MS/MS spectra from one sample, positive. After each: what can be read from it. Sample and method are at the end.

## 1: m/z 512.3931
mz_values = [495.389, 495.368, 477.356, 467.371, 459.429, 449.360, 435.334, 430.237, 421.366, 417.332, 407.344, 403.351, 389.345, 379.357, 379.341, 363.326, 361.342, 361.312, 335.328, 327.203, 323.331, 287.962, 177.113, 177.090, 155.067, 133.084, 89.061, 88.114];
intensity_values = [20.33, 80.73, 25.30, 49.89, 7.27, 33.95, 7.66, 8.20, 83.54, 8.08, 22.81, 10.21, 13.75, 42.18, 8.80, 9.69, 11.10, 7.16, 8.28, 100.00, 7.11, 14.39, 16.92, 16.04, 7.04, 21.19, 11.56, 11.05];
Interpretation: Ion formula C29H54NO6+; adduct and structure open. This scan alone may not settle the call. Observed at 229 s.
Assigned peaks: 323.331: C22H43O+ loss of C7H11NO5; 327.203: C17H29NO5+•; 361.312: C24H41O2+ loss of C5H13NO4; 363.326: C24H43O2+ loss of C5H11NO4; 379.357: C25H47O2+ loss of C4H7NO4; 421.366: C27H49O3+ loss of C2H5NO3; 449.360: C28H49O4+ loss of CH5NO2; 467.371: C28H51O5+ loss of CH3NO; 477.356: C29H49O5+ loss of H2O + NH3; 495.368: C29H51O6+ loss of NH3; 495.389: C29H53NO5+•

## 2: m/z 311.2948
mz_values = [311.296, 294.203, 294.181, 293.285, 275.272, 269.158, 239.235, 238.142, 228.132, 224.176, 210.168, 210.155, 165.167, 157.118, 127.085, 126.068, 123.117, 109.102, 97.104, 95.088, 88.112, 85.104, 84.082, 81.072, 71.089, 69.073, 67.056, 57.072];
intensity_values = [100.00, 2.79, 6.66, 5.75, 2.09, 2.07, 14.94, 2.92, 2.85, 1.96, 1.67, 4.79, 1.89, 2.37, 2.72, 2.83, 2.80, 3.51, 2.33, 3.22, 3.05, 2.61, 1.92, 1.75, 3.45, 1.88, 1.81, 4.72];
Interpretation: Mass differences fit H2O to 293.285. By mass alone: 123.117 C9H15+, 109.102 C8H13+, 88.112 C5H14N+. Observed at 234 s.

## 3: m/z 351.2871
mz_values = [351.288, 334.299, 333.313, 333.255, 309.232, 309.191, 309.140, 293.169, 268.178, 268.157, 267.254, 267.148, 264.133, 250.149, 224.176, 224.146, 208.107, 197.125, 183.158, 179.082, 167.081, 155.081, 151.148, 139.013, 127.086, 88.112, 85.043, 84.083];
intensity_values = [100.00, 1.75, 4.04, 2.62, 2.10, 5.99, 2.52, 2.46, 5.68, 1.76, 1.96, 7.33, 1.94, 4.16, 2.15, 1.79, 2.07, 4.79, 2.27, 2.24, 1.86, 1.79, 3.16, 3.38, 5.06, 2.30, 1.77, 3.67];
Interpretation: By mass alone: 151.148 C11H19+, 139.013 C5H3N2O3+, 88.112 C5H14N+. Observed at 235 s.

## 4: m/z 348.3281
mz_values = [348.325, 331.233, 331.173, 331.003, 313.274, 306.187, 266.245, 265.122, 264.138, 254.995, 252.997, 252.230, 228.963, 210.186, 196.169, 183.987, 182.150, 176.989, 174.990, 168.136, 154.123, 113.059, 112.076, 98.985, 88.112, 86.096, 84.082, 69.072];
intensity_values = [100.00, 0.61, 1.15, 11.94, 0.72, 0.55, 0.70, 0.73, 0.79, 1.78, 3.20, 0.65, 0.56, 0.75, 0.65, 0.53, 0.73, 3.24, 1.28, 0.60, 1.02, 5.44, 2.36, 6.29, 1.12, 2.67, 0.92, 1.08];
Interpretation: By mass alone: 154.123 C9H16NO+, 88.112 C5H14N+, 86.096 C5H12N+. Possible markers: 86.096 (leucine or isoleucine immonium). Observed at 237 s.

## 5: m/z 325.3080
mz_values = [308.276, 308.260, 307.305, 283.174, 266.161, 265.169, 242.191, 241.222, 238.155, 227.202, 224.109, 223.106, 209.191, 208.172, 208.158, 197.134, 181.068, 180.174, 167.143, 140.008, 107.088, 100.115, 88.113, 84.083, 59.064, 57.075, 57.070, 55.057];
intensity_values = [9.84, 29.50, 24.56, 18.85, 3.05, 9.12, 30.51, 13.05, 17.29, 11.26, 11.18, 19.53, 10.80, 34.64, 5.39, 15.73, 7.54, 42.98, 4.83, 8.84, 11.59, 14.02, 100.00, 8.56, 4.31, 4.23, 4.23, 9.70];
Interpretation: Ion formula probably C21H41O2+. This scan alone may not settle the call. Observed at 238 s.

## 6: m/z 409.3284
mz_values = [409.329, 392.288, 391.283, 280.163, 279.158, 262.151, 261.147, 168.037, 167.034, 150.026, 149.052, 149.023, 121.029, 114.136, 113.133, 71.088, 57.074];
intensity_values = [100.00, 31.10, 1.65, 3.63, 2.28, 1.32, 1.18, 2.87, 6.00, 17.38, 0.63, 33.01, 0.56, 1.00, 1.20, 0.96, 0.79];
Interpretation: Ion formula C23H46NaO4+; adduct and structure open. This ion alone may not settle the call. Observed at 239 s.

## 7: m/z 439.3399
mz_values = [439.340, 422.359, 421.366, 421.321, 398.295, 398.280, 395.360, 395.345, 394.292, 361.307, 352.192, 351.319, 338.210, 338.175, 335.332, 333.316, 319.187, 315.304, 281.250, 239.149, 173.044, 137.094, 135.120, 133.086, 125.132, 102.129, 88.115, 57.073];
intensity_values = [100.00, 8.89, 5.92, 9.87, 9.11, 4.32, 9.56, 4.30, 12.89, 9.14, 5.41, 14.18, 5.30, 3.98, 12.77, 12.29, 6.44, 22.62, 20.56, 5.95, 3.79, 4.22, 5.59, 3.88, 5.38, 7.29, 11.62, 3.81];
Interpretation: Ion formula probably C26H47O5+. This scan alone may not settle the call. Observed at 239 s.

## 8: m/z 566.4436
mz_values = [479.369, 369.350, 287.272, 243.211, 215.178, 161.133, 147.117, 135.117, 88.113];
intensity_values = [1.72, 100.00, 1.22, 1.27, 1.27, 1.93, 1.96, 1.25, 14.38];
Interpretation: Tentatively cholesteryl galactoside, CC(C)CCCC(C)C1CCC2C3CC=C4CC(OC5OC(CO)C(O)C(O)C5O)CCC4(C)C3CCC12C or a related isomer (C33H56O6, [M+NH4]+). Observed at 247 s.
Candidates for C33H56O6 [M+NH4]+, with the chance of each: cholesteryl galactoside, CC(C)CCCC(C)C1CCC2C3CC=C4CC(OC5OC(CO)C(O)C(O)C5O)CCC4(C)C3CCC12C (0.66); other (0.34)
Assigned peaks: 369.350: C27H45+ loss of C6H15NO6

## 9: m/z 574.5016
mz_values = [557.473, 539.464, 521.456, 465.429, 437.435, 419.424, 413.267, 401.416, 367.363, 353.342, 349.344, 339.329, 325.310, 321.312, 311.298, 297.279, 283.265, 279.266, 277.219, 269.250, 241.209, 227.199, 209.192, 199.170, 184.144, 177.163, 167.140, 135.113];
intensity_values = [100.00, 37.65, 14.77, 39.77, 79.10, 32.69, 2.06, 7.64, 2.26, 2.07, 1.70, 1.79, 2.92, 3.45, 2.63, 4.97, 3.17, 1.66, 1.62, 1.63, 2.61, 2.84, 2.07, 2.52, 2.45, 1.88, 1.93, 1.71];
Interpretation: C33H68NO6+; most likely C33H64O6 as [M+NH4]+. No structure assigned. Observed at 251 s.
Assigned peaks: 297.279: C19H37O2+; 437.435: C29H57O2+ loss of C4H11NO4; 465.429: C30H57O3+ loss of C3H11NO3; 521.456: C33H61O4+ loss of 2 H2O + NH3; 539.464: C33H63O5+ loss of H2O + NH3

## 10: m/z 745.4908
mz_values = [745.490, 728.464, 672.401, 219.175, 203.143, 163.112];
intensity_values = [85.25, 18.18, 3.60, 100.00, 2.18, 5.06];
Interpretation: [M+NH4]+ of C44H61N3O6; best candidate, uncertain: CC(C)(C)c1cc(Cn2c(=O)n(Cc3cc(C(C)(C)C)c(O)c(C(C)(C)C)c3)c(=O)n(Cc3cc(C(C)(C)C)c(O)c(C(C)(C)C)c3)c2=O)ccc1O. Likely class: Benzene and substituted derivatives. Observed at 251 s.
Candidates for C44H61N3O6 [M+NH4]+, with the chance of each: CC(C)(C)c1cc(Cn2c(=O)n(Cc3cc(C(C)(C)C)c(O)c(C(C)(C)C)c3)c(=O)n(Cc3cc(C(C)(C)C)c(O)c(C(C)(C)C)c3)c2=O)ccc1O (0.67); other (0.33)
Assigned peaks: 163.112: C11H15O+; 219.175: C15H23O+; 728.464: C44H62N3O6+ loss of NH3; 745.490: precursor

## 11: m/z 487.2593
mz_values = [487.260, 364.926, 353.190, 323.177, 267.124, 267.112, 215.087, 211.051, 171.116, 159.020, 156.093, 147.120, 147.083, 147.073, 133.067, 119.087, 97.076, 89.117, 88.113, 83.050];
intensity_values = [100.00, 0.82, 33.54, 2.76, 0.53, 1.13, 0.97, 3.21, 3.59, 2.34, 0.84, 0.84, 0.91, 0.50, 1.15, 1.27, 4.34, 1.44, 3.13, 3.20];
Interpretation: By mass alone: 97.076 C5H9N2+, 88.113 C5H14N+, 83.050 C5H7O+. Observed at 257 s.

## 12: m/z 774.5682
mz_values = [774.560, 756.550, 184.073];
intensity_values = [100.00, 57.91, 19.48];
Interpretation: Probably PC 34:2;O, C42H80NO9P, as [M+H]+. Observed at 259 s.
Assigned peaks: 184.073: C5H15NO4P+; 756.550: C42H79NO8P+ loss of H2O; 774.560: precursor

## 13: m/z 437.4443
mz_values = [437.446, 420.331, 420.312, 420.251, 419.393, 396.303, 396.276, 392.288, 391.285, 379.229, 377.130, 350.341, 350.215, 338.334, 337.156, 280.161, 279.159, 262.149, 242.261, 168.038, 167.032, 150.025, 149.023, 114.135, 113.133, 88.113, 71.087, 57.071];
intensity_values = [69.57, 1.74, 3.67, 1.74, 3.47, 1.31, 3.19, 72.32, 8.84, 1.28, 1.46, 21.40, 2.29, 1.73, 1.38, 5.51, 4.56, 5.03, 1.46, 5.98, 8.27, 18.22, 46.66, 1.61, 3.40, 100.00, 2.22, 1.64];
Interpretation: Ion formula probably C28H57N2O+. This scan alone may not settle the call. Observed at 262 s.

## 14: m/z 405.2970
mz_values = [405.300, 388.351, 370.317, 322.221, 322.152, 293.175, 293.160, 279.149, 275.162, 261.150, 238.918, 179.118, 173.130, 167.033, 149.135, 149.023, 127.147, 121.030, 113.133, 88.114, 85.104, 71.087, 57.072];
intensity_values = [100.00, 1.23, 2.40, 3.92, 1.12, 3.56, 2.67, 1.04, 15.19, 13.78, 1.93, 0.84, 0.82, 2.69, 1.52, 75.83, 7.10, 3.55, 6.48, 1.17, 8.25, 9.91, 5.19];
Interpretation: C25H41O4+; most likely C25H40O4 as [M+H]+. No structure assigned. This scan alone may not settle the call. Observed at 263 s.
Candidates for C25H40O4 [M+H]+, with the chance of each: CC(C)CCCCCCOC(=O)c1ccccc1C(=O)OCCCCCC(C)C (0.12); 2-O-(6-methylheptyl) 1-O-nonyl benzene-1,2-dicarboxylate, CCCCCCCCCOC(=O)c1ccccc1C(=O)OCCCCCC(C)C (0.09); 2-heptadecoxycarbonylbenzoic acid, CCCCCCCCCCCCCCCCCOC(=O)c1ccccc1C(=O)O (0.03); 2-O-nonyl 1-O-octyl benzene-1,2-dicarboxylate, CCCCCCCCCOC(=O)c1ccccc1C(=O)OCCCCCCCC (0.03); other (0.73)
Assigned peaks: 113.133: C8H17+; 149.023: C8H5O3+; 261.150: C16H21O3+ loss of C9H20O; 275.162: C17H23O3+ loss of C8H18O; 293.175: C17H25O4+ loss of C8H16; 405.300: precursor

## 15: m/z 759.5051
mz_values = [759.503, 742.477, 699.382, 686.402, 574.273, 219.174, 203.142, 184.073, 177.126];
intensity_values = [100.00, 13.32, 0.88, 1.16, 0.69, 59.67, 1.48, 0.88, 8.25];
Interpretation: Mass differences fit NH3 to 742.477. Ranked ion formulas (unconfirmed): C45H67N4O6+ 0.22. Observed at 264 s.

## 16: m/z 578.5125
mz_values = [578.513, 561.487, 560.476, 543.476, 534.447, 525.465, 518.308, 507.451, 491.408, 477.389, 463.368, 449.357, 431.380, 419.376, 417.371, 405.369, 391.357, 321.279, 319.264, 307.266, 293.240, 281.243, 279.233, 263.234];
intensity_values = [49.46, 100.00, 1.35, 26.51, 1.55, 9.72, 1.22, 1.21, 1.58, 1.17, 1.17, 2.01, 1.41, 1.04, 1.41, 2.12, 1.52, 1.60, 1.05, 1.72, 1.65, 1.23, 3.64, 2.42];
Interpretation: C36H68NO4+; most likely C36H64O4 as [M+NH4]+. No structure assigned. Observed at 268 s.
Candidates for C36H64O4 [M+NH4]+, with the chance of each: CCCCCCC1C=CC(CCCCCCCC(=O)O)C(C=CCCCCCCCC(=O)O)C1CCCCCC (0.30); CCCCCC=CCC1C(CCCCCC)C=CC(CCCCCCCC(=O)O)C1CCCCCCCC(=O)O (0.13); CCCCCC1C=CC(CCCCCCCCC(=O)O)C(C=CCCCCCCCCC(=O)O)C1CCCCC (0.09); other (0.48)
Assigned peaks: 525.465: C36H61O2+ loss of 2 H2O + NH3; 543.476: C36H63O3+ loss of H2O + NH3; 561.487: C36H65O4+ loss of NH3; 578.513: precursor

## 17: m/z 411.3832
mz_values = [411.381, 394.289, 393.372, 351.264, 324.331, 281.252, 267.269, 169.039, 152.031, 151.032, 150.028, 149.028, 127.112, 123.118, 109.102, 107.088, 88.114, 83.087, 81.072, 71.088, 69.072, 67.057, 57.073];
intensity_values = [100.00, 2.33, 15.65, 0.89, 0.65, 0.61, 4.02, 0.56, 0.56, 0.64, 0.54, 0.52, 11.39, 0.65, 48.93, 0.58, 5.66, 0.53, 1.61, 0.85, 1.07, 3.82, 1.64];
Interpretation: Ion formula probably C26H51O3+. This scan alone may not settle the call. Observed at 271 s.
Assigned peaks: 109.102: C8H13+; 127.112: C8H15O+; 267.269: C18H35O+ loss of C8H16O2; 393.372: C26H49O2+ loss of H2O; 411.381: precursor

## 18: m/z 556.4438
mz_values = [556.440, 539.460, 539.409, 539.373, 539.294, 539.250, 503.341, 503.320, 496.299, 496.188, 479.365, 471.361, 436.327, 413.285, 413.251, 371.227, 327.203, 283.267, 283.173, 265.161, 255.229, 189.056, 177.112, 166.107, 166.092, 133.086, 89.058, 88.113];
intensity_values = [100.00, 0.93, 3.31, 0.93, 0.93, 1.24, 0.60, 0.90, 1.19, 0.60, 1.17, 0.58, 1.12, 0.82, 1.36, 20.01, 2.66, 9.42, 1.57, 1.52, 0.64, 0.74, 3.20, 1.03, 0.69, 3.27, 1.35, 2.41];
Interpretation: C28H62NO9+; most likely C28H58O9 as [M+NH4]+. No structure assigned. Likely class: Organooxygen compounds. This scan alone may not settle the call. Observed at 271 s.
Candidates for C28H58O9 [M+NH4]+, with the chance of each: Octaethylene glycol monododecyl ether, CCCCCCCCCCCCOCCOCCOCCOCCOCCOCCOCCOCCO (0.44); CCCCCCCCCCC(C)OCCOCCOCCOCCOCCOCCOCCOCCO (in silico) (0.03); other (0.53)
Assigned peaks: 133.086: C6H13O3+; 166.107: C6H16NO4+; 177.112: C8H17O4+; 327.203: C14H31O8+; 371.227: C16H35O9+ loss of C12H27N; 556.440: precursor

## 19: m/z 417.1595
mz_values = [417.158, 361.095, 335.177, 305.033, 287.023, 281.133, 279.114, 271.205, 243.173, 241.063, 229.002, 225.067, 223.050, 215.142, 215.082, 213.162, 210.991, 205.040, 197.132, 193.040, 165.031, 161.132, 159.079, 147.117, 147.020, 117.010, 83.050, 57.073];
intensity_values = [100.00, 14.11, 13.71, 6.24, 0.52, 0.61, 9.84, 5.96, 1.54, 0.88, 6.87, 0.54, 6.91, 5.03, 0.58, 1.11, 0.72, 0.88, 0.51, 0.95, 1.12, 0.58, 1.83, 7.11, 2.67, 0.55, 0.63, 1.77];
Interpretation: C19H31O6P2+; most likely C19H30O6P2 as [M+H]+. No structure assigned. Observed at 273 s.
Candidates for C19H30O6P2 [M+H]+, with the chance of each: CC(C)(C)c1ccc(OP2OCC3(COP(O)OC3)CO2)c(C(C)(C)C)c1 (0.49); other (0.51)
Assigned peaks: 83.050: C5H7O+; 147.020: C5H8O3P+; 147.117: C11H15+; 161.132: C12H17+; 205.040: C4H15O5P2+; 210.991: C5H9O5P2+; 215.082: C10H16O3P+; 215.142: C15H19O+; 223.050: C4H17O6P2+ loss of C15H14; 229.002: C5H11O6P2+ loss of C14H20; 243.173: C17H23O+ loss of C2H8O5P2; 305.033: C11H15O6P2+ loss of C8H16; 335.177: C19H28O3P+ loss of H3O3P; 361.095: C15H23O6P2+ loss of C4H8; 417.158: precursor

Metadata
Organism or sample type: Homo sapiens
Treatment: rest
Clinical group: healthy control
Material: plasma
Method: reversed-phase LC-MS, positive mode, QTOF
Title: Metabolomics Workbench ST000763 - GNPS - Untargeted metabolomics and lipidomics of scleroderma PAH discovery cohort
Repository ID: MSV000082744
